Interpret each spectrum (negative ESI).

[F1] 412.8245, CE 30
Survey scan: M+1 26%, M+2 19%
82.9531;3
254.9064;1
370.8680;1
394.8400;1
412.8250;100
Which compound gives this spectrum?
Reads as inorganic or metal-containing ion. A better scan would help confirm this. RT = 14.0 min

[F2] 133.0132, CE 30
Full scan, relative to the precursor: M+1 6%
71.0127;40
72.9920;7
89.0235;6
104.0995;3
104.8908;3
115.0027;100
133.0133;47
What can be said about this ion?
[M-H]- of C4H6O5; probably Malic acid, O=C(O)CC(O)C(=O)O or a near isomer. RT = 14.2 min.
Peak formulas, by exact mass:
- 133.0133 C4H5O5- (precursor)
- 115.0027 C4H3O4-
- 89.0235 C3H5O3-
- 72.9920 C2HO3-
- 71.0127 C3H3O2-
Chance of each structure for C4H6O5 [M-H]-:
- Malic acid, O=C(O)CC(O)C(=O)O 0.26
- 2,3-dihydroxy-4-oxobutanoic acid, O=CC(O)C(O)C(=O)O 0.09
- 2,4,4-trihydroxybut-3-enoic acid, O=C(O)C(O)C=C(O)O 0.08
- 3,4,4-trihydroxybut-2-enoic acid, O=C(O)C=C(O)C(O)O 0.04
- other 0.53

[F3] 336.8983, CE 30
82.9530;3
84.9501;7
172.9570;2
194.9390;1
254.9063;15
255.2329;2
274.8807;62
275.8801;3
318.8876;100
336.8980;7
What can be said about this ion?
Reads as inorganic or metal-containing ion. RT = 14.3 min

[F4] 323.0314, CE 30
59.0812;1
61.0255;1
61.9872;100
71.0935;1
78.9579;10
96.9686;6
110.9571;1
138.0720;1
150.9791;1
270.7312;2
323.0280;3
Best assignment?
Reads as inorganic or metal-containing ion. RT = 14.3 min

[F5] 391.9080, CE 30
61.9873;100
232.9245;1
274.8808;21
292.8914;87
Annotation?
Reads as inorganic or metal-containing ion. RT = 14.2 min

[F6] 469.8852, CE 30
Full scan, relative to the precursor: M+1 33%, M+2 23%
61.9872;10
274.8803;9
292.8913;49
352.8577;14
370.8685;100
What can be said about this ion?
Reads as inorganic or metal-containing ion. RT = 13.7 min

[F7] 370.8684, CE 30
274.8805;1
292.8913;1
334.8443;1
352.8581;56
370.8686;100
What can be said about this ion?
Reads as inorganic or metal-containing ion. RT = 14.0 min

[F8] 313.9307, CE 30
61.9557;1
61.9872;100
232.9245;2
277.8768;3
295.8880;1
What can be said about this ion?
Reads as inorganic or metal-containing ion. RT = 14.3 min

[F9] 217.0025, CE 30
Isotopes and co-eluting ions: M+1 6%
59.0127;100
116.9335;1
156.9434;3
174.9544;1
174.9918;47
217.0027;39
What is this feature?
Neutral losses: C2H2O to 174.9918. RT = 13.9 min

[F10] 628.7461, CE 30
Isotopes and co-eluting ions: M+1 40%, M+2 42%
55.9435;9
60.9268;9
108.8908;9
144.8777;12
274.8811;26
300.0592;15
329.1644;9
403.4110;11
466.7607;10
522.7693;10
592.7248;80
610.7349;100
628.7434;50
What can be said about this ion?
Reads as inorganic or metal-containing ion. RT = 14.7 min

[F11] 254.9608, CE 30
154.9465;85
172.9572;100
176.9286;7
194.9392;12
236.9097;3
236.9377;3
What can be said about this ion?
Reads as inorganic or metal-containing ion. The spectrum may be mixed. RT = 14.0 min

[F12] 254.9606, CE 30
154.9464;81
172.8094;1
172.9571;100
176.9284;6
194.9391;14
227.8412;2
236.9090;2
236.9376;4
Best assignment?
Reads as inorganic or metal-containing ion. The spectrum may be mixed. RT = 14.6 min

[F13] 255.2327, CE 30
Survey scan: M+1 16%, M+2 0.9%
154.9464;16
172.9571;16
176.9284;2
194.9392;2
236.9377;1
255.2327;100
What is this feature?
Tentative composition C16H31O2-. RT = 14.5 min

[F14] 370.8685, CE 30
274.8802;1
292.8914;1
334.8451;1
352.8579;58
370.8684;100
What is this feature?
Reads as inorganic or metal-containing ion. RT = 14.6 min

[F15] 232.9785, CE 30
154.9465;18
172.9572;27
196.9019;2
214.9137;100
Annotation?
Reads as inorganic or metal-containing ion. The spectrum may be mixed. RT = 14.5 min

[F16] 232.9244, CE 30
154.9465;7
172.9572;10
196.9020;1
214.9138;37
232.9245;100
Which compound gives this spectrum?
Reads as inorganic or metal-containing ion. RT = 14.1 min

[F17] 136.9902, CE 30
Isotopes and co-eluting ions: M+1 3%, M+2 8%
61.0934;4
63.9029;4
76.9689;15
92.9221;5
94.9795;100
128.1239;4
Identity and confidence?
Neutral losses: C2H2O to 94.9795, C2H4O2 to 76.9689. RT = 13.7 min

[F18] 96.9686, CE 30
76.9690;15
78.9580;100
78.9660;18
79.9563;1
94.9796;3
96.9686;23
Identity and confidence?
Reads as inorganic or metal-containing ion. RT = 14.3 min

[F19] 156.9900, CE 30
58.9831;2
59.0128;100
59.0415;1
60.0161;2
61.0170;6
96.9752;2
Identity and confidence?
Neutral losses: H3PO4 to 59.0128. The spectrum may be mixed. RT = 14.2 min

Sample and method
Species: Mus musculus
Instrument: Thermo Q Exactive HF-X Orbitrap
Study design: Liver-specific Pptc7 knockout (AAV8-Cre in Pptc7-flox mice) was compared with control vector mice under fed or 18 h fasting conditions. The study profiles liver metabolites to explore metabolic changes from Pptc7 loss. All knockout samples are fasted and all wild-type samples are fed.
Sample: genotype: wild type; treatment: fed (control); material: Liver; extract: acetonitrile/methanol/water 4/4/2; method: HILIC negative mode
Title: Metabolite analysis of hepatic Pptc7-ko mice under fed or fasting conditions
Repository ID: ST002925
